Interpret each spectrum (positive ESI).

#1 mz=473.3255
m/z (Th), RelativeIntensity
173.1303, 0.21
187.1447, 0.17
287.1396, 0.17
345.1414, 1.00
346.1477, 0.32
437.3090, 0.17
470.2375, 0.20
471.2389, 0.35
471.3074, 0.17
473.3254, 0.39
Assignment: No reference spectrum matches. No formula scored well. Elutes at 4.3 min.

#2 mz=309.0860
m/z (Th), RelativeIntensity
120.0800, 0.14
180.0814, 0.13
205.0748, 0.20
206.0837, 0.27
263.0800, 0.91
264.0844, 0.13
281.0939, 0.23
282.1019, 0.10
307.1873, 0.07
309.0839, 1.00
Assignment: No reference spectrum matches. No formula scored well. Elutes at 3.9 min.

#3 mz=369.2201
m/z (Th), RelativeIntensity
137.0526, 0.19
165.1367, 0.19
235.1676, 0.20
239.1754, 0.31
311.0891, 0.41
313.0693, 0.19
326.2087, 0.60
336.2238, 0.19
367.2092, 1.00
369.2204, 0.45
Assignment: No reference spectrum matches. No formula scored well. Elutes at 3.8 min.

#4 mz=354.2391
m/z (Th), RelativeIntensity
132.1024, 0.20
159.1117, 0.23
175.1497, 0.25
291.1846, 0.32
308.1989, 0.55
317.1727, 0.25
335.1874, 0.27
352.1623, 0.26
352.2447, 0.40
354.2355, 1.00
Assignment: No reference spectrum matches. No formula scored well. Neutral losses: C2H6O to 308.1989. Low-mass fragments fit 132.1024 C6H14NO2+. Elutes at 4.0 min.

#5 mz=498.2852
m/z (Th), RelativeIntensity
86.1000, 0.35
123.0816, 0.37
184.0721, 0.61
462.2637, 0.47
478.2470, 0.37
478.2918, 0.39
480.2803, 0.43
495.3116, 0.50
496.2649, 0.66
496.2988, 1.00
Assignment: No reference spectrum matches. No formula scored well. Neutral losses: 2 H2O to 462.2637. Elutes at 4.1 min.

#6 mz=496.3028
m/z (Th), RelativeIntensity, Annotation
104.1090, 0.06, 
124.9995, 0.04, C2H6O4P+
126.0218, 0.06, 
184.0727, 1.00, C5H15NO4P+
462.2641, 0.20, 
463.2710, 0.05, 
478.2950, 0.07, C23H45NO7P+ loss of H2O
480.2754, 0.12, 
493.2882, 0.05, 
496.3023, 0.36, precursor
Assignment: Tentatively the lipid PC 15:0 (C23H46NO8P, [M+H]+). Elutes at 3.9 min.

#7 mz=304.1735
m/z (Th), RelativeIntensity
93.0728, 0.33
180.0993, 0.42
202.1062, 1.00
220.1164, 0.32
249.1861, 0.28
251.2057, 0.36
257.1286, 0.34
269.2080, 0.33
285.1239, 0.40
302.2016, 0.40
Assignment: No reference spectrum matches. No formula scored well. Elutes at 3.9 min.

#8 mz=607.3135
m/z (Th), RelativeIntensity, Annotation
86.0986, 0.11, 
180.1017, 1.00, C10H14NO2+
181.1050, 0.13, 
301.1547, 0.11, C17H21N2O3+
303.1689, 0.73, C17H23N2O3+
304.1696, 0.16, 
315.1341, 0.18, C17H19N2O4+
482.2293, 0.10, C26H32N3O6+
605.3174, 0.16, 
607.3098, 0.50, precursor
Assignment: C33H43N4O7+; most likely C33H42N4O7 as [M+H]+. No structure assigned. Class: Tetrapyrroles and derivatives. Elutes at 4.3 min.

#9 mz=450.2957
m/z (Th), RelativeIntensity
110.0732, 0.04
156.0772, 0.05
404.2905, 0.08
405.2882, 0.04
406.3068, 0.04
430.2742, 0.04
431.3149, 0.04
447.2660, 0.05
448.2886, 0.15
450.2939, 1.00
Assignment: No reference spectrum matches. No formula scored well. Neutral losses: CO2 to 406.3068, CH2O2 to 404.2905. Elutes at 4.1 min.

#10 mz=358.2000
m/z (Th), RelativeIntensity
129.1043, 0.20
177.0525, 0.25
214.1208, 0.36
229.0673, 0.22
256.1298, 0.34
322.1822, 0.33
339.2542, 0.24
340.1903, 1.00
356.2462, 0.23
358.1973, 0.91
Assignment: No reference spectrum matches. No formula scored well. Neutral losses: H2O to 340.1903. Elutes at 4.0 min.

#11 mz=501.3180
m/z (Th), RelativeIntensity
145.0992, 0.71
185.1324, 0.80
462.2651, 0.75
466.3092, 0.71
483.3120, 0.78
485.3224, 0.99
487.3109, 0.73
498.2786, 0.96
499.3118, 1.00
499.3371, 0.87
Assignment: Ion formula probably C30H45O6+. A better scan would help confirm this. Some main peaks are unassigned, so the spectrum may be mixed. Elutes at 4.4 min.

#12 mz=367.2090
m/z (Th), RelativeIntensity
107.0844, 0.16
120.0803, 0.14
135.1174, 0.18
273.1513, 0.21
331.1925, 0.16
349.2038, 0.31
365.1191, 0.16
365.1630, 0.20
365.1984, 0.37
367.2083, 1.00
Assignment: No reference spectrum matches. No formula scored well. Low-mass fragments fit 135.1174 C10H15+, 120.0803 C8H10N+. Commonly read as 120.0803 (phenylalanine immonium), though other structures fit. Elutes at 4.0 min.

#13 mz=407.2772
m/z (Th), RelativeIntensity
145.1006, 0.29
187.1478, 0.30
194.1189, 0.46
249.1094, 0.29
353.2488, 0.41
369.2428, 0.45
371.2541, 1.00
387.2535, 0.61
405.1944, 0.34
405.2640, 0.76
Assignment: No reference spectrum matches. No formula scored well. Low-mass fragments fit 145.1006 C11H13+. Elutes at 4.2 min.

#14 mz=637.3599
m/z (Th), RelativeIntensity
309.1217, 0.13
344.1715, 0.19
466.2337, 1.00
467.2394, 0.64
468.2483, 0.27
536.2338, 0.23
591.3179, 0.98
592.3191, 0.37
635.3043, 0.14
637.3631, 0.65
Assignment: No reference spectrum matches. No formula scored well. Neutral losses: C2H6O to 591.3179. Elutes at 4.1 min.

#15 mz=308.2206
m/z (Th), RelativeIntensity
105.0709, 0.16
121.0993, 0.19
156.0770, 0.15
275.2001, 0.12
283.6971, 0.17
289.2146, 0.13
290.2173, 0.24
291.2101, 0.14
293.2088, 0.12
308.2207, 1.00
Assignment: The ion is C18H30NO3+. A better scan would help confirm this. Elutes at 4.1 min.

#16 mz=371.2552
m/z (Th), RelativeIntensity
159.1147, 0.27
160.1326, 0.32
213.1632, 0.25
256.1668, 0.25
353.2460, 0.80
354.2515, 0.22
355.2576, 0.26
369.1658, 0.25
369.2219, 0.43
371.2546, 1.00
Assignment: Ion formula probably C22H36NaO3+. Elutes at 4.1 min.

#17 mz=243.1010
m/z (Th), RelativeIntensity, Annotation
105.0702, 0.13, C8H9+
107.0489, 0.49, C7H7O+
108.0538, 0.04, 
123.0444, 0.94, C7H7O2+
124.0484, 0.10, 
133.0657, 1.00, C9H9O+
134.0672, 0.05, 
135.1161, 0.05, 
149.0603, 0.11, C9H9O2+ loss of C6H6O
243.1003, 0.85, precursor
Assignment: C15H15O3+; most likely C15H14O3 as [M+H]+. No structure assigned. A better scan would help confirm this. Elutes at 4.3 min.
Structure candidates for C15H14O3 [M+H]+, most likely first: Equol, Oc1ccc(C2COc3cc(O)ccc3C2)cc1 (23%); 2-(3-hydroxyphenyl)-3,4-dihydro-2H-chromen-7-ol, Oc1cccc(C2CCc3ccc(O)cc3O2)c1 (3%); not listed (74%)

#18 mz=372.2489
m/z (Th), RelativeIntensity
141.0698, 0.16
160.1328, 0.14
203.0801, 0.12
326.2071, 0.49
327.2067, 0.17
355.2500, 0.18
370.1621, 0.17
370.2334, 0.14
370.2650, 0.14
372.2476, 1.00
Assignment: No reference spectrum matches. No formula scored well. Neutral losses: C2H6O to 326.2071. Low-mass fragments fit 141.0698 C11H9+. Elutes at 3.9 min.

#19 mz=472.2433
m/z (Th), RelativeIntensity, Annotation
120.0828, 0.13, 
166.0847, 0.13, 
168.0655, 0.19, C8H10NO3+
180.1022, 1.00, C10H14NO2+
303.1687, 0.27, 
347.1626, 0.35, C23H23O3+
348.1679, 0.17, 
469.3039, 0.19, 
470.2596, 0.18, 
472.2453, 0.62, precursor
Assignment: Ion formula probably C25H34N3O6+. Elutes at 3.9 min.

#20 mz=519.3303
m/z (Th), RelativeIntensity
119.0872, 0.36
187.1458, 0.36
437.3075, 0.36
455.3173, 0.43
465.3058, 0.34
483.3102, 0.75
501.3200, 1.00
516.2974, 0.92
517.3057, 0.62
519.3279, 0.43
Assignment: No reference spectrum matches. No formula scored well. Neutral losses: H2O to 501.3200, 2 H2O to 483.3102. Elutes at 4.3 min.

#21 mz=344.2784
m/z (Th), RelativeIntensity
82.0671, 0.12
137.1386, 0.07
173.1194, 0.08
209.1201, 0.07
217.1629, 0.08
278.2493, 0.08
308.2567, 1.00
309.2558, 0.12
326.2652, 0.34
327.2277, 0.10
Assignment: The ion is C19H38NO4+. Elutes at 4.0 min.

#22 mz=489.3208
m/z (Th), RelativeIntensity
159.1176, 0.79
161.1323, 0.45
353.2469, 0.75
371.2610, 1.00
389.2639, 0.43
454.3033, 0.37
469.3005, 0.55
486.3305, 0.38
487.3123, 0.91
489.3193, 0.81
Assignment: Ion formula probably C29H45O6+. Elutes at 4.4 min.

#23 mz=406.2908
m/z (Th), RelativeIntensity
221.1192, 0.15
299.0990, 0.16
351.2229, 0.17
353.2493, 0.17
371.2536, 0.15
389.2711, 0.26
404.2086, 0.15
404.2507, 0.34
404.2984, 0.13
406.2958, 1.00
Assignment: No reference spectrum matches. No formula scored well. Neutral losses: H2O + NH3 to 371.2536. Elutes at 4.0 min.

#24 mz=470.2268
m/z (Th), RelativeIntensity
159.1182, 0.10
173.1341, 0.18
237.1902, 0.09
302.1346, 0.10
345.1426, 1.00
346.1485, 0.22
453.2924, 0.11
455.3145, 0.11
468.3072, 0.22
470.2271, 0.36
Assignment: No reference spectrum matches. No formula scored well. Elutes at 4.3 min.

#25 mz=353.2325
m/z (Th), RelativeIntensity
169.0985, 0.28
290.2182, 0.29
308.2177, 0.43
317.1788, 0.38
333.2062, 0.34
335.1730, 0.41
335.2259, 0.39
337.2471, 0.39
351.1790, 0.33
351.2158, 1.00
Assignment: The ion is C20H33O5+. A better scan would help confirm this. Elutes at 4.1 min.

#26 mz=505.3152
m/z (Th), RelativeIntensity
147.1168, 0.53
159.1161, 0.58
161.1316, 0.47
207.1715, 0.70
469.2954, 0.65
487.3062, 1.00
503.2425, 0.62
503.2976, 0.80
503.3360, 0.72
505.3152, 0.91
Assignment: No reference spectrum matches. No formula scored well. Neutral losses: H2O to 487.3062, 2 H2O to 469.2954. Low-mass fragments fit 159.1161 C12H15+, 147.1168 C11H15+. Elutes at 4.2 min.

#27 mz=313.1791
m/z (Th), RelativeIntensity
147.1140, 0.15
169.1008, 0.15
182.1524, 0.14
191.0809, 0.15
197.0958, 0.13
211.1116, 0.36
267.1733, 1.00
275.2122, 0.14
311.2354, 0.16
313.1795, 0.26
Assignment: C20H25O3+; most likely C20H24O3 as [M+H]+. No structure assigned. Elutes at 3.9 min.

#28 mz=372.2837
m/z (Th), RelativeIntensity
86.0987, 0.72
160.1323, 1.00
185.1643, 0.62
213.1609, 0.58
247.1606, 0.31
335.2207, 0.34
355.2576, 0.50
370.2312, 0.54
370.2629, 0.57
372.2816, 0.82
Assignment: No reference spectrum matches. No formula scored well. Neutral losses: NH3 to 355.2576. Elutes at 4.1 min.

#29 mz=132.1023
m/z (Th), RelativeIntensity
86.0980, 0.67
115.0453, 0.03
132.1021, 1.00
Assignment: Ion formula probably C6H14NO2+. A better scan would help confirm this. Elutes at 4.4 min.

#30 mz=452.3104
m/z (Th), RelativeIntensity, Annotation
110.0721, 0.10, C5H8N3+
116.0714, 0.02, C5H10NO2+
156.0764, 0.13, C6H10N3O2+
187.1462, 0.03, 
406.3060, 0.12, C23H40N3O3+ loss of CH2O2
407.3000, 0.03, 
449.2950, 0.03, 
450.2119, 0.03, 
450.2972, 0.22, 
452.3111, 1.00, precursor
Assignment: C24H42N3O5+; most likely C24H41N3O5 as [M+H]+. No structure assigned. Elutes at 4.2 min.
Structure candidates for C24H41N3O5 [M+H]+, most likely first: O=C(O)CCCCCCCCCCCCCCCCC(=O)NC(Cc1cnc[nH]1)C(=O)O (in silico) (11%); not listed (89%)

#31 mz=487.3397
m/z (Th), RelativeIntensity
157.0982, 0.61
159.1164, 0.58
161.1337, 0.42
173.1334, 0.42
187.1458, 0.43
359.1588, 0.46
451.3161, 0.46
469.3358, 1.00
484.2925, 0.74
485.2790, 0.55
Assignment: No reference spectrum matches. No formula scored well. Low-mass fragments fit 159.1164 C12H15+. Elutes at 4.3 min.

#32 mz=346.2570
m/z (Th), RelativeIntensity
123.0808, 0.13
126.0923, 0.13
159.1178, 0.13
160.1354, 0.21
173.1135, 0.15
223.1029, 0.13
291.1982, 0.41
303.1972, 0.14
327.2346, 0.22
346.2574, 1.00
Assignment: Ion formula probably C18H36NO5+. A better scan would help confirm this. Elutes at 4.0 min.

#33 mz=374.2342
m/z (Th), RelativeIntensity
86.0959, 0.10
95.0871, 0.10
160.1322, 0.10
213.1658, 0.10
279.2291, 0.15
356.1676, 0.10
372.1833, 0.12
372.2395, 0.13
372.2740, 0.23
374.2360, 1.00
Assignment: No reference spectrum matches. No formula scored well. Low-mass fragments fit 86.0959 C5H12N+. Commonly read as 86.0959 (leucine or isoleucine immonium), though other structures fit. Elutes at 4.1 min.

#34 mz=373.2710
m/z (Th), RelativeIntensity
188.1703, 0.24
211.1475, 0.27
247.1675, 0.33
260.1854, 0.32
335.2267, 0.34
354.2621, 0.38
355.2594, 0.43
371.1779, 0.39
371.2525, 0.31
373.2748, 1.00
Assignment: The ion is C24H37O3+. A better scan would help confirm this. Some main peaks are unassigned, so the spectrum may be mixed. Elutes at 4.2 min.

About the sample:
Species: Mus musculus
MS platform: maXis
Study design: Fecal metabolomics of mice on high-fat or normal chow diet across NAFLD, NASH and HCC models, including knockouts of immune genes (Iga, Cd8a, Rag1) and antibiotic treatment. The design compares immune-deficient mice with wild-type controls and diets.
Strain: FVB
Time: 2-3 months
Extract: ethanol-water (9:1)
Method: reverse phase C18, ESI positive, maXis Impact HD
Treatment: normal chow diet
Material: feces
Antibiotics: none
Project: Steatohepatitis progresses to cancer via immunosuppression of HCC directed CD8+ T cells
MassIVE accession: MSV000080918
